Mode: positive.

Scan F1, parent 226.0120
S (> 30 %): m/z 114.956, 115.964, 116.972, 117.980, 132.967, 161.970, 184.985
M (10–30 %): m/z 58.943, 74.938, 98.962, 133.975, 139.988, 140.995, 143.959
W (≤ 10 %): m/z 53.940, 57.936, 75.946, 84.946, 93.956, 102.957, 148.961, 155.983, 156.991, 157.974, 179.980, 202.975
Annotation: Reads as inorganic or metal-containing ion. Eluted at 12.3 min.

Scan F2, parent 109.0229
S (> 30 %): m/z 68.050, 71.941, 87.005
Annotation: Reads as inorganic or metal-containing ion. This scan alone may not settle the call. Eluted at 12.3 min.

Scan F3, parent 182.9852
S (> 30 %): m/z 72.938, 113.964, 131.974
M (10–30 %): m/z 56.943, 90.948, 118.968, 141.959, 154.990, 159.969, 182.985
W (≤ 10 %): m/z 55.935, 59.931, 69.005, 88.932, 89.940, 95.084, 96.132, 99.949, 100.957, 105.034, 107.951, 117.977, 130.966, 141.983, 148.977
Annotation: Reads as inorganic or metal-containing ion. Eluted at 12.3 min.

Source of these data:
Mass spectrometer: Q Exactive
Run type: pooled QC
Dataset: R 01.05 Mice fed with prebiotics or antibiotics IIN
Keywords: Mice serum, antibiotics, prebiotics
